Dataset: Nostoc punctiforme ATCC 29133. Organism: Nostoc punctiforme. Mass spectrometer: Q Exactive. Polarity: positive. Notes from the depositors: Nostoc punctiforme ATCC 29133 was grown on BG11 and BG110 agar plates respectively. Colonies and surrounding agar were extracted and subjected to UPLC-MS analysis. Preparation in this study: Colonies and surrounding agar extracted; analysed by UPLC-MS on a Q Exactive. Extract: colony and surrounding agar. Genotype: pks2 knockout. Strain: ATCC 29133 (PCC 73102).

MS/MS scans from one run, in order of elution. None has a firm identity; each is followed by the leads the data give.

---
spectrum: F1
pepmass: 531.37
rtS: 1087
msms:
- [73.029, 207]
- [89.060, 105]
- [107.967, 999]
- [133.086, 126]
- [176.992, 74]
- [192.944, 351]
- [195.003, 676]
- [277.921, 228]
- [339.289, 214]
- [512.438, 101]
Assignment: Small ions: 89.060 C4H9O2+, 73.029 C3H5O2+.

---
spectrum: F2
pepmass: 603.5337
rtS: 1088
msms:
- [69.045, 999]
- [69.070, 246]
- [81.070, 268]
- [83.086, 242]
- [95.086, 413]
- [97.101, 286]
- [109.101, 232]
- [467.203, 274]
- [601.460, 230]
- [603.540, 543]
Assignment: Small ions: 109.101 C8H13+, 97.101 C7H13+, 95.086 C7H11+, 83.086 C6H11+, 81.070 C6H9+, 69.070 C5H9+, 69.045 C3H5N2+.

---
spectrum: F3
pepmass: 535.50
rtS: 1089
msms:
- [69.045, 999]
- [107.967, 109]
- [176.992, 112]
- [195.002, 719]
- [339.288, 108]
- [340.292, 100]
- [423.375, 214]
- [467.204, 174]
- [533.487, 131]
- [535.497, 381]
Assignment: Small ions: 69.045 C3H5N2+.

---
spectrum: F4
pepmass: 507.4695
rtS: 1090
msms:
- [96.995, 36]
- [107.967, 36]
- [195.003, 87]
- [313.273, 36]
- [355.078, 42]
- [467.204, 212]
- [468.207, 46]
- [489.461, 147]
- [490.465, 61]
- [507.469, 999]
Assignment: No confident match or formula.

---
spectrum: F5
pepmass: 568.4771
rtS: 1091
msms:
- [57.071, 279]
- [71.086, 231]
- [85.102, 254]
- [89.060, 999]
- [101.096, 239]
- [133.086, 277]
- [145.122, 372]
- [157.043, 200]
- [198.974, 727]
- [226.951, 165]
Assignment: Small ions: 101.096 C6H13O+, 89.060 C4H9O2+, 85.102 C6H13+, 71.086 C5H11+, 57.071 C4H9+. Possible markers: 89.060 (polyethylene glycol unit).

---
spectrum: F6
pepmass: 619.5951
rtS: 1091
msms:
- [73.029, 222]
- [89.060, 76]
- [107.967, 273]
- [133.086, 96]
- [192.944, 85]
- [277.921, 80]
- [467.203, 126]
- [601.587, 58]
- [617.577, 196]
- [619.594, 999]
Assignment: Small ions: 89.060 C4H9O2+, 73.029 C3H5O2+. Possible markers: 89.060 (polyethylene glycol unit).

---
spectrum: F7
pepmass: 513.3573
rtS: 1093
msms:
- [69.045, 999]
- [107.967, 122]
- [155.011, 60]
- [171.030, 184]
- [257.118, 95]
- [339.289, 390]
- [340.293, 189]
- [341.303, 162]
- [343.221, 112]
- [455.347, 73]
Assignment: Small ions: 171.030 C7H7O5+, 69.045 C3H5N2+.

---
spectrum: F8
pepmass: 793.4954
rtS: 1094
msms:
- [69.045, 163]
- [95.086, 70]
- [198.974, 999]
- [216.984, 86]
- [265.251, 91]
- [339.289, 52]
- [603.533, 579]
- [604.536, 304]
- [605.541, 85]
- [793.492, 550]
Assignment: Small ions: 95.086 C7H11+, 69.045 C3H5N2+.

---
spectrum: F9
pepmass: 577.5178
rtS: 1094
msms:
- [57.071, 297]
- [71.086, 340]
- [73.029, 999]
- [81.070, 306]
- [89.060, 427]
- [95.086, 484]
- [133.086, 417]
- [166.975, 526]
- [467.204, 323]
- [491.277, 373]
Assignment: Small ions: 95.086 C7H11+, 89.060 C4H9O2+, 81.070 C6H9+, 73.029 C3H5O2+, 71.086 C5H11+, 57.071 C4H9+. Possible markers: 89.060 (polyethylene glycol unit).

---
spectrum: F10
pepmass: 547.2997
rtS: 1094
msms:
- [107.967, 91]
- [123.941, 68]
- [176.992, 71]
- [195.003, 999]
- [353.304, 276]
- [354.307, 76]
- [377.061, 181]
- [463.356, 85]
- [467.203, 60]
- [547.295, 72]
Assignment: Unassigned.

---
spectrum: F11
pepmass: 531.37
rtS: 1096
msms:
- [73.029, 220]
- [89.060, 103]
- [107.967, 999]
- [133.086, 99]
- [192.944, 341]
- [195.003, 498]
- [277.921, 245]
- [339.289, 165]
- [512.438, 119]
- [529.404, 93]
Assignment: Small ions: 89.060 C4H9O2+, 73.029 C3H5O2+.

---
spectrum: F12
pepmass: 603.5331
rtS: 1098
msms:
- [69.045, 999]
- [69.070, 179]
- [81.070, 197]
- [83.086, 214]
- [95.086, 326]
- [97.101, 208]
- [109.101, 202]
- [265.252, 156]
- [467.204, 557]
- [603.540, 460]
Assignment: Small ions: 109.101 C8H13+, 97.101 C7H13+, 95.086 C7H11+, 83.086 C6H11+, 81.070 C6H9+, 69.070 C5H9+, 69.045 C3H5N2+.

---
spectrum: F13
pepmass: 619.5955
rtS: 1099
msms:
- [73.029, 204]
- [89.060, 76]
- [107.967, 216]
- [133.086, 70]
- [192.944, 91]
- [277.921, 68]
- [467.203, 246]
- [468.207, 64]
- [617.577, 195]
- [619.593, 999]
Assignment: Small ions: 89.060 C4H9O2+, 73.029 C3H5O2+. Possible markers: 89.060 (polyethylene glycol unit).

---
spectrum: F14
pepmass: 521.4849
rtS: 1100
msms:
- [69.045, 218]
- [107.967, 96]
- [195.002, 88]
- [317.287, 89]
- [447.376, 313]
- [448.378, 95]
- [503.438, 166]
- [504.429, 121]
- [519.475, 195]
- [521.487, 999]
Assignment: Small ions: 69.045 C3H5N2+.

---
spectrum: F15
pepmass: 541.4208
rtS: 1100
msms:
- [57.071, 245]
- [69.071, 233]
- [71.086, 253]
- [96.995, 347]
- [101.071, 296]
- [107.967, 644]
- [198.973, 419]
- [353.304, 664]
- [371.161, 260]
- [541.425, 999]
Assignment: Small ions: 101.071 C4H9N2O+, 71.086 C5H11+, 69.071 C5H9+, 57.071 C4H9+.

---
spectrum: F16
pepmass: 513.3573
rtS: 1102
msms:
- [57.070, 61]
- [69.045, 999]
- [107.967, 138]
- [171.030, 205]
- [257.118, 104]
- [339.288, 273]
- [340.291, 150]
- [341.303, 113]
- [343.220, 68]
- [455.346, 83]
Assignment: Small ions: 69.045 C3H5N2+, 57.070 C4H9+.

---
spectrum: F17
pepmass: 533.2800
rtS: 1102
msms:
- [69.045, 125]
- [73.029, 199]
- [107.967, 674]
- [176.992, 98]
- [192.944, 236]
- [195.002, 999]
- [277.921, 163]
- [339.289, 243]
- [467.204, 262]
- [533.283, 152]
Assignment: Small ions: 73.029 C3H5O2+, 69.045 C3H5N2+.

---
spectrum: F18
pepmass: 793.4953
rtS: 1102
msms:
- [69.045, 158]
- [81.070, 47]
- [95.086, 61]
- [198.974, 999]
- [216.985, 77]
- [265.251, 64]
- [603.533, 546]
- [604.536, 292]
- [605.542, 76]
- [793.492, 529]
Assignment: Small ions: 95.086 C7H11+, 69.045 C3H5N2+.

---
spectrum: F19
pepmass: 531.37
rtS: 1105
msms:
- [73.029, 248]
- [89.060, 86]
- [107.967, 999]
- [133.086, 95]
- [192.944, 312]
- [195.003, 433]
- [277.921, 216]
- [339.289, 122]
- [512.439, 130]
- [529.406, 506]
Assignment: Small ions: 89.060 C4H9O2+, 73.029 C3H5O2+.

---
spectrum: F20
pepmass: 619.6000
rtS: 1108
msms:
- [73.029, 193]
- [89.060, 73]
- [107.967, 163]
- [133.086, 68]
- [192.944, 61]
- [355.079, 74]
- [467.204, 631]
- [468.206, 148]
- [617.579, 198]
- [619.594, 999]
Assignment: Small ions: 89.060 C4H9O2+, 73.029 C3H5O2+.

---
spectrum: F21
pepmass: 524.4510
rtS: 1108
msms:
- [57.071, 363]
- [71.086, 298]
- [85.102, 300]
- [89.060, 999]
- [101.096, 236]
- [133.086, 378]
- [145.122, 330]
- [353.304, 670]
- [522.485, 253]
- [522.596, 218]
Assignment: Small ions: 101.096 C6H13O+, 89.060 C4H9O2+, 85.102 C6H13+, 71.086 C5H11+, 57.071 C4H9+. Possible markers: 89.060 (polyethylene glycol unit).

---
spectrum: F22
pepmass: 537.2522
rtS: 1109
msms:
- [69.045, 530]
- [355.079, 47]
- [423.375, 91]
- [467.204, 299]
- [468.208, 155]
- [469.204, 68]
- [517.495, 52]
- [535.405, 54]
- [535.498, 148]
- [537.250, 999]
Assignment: Small ions: 69.045 C3H5N2+.

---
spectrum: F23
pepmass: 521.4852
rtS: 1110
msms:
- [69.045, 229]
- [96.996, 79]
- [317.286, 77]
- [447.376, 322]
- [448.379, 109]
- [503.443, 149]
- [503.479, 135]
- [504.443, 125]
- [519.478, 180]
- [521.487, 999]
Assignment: Small ions: 69.045 C3H5N2+.

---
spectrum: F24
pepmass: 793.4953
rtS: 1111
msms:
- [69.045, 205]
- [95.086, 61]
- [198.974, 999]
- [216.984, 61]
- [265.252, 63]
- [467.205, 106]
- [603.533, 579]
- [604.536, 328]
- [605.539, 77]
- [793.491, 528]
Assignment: Small ions: 95.086 C7H11+, 69.045 C3H5N2+.

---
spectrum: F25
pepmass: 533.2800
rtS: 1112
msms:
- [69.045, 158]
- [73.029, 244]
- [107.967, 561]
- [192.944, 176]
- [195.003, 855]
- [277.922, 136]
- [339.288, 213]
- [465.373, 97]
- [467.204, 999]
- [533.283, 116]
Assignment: Small ions: 73.029 C3H5O2+, 69.045 C3H5N2+.

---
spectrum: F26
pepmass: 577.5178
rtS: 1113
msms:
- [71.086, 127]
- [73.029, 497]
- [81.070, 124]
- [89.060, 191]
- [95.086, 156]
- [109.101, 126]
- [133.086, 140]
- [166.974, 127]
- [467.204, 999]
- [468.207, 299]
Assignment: Small ions: 109.101 C8H13+, 95.086 C7H11+, 89.060 C4H9O2+, 81.070 C6H9+, 73.029 C3H5O2+, 71.086 C5H11+. Possible markers: 89.060 (polyethylene glycol unit).

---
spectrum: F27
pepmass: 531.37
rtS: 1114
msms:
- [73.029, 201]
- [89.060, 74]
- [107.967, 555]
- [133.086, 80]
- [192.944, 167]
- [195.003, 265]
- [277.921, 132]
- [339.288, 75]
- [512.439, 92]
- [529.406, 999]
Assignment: Small ions: 89.060 C4H9O2+, 73.029 C3H5O2+.

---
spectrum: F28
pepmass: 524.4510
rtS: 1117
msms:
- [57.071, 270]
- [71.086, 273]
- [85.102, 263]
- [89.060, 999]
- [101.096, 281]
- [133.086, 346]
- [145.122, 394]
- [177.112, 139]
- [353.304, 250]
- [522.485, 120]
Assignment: Small ions: 101.096 C6H13O+, 89.060 C4H9O2+, 85.102 C6H13+, 71.086 C5H11+, 57.071 C4H9+. Possible markers: 89.060 (polyethylene glycol unit).

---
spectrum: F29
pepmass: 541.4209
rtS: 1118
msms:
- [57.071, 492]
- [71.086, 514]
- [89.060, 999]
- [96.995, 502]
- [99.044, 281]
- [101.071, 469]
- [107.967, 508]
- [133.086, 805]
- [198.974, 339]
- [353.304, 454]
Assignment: Small ions: 101.071 C4H9N2O+, 99.044 C5H7O2+, 89.060 C4H9O2+, 71.086 C5H11+, 57.071 C4H9+. Possible markers: 89.060 (polyethylene glycol unit).

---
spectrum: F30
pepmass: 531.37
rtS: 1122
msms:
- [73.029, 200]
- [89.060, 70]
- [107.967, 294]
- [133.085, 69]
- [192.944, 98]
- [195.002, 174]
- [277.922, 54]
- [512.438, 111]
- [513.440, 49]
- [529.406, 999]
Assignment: Small ions: 89.060 C4H9O2+, 73.029 C3H5O2+.
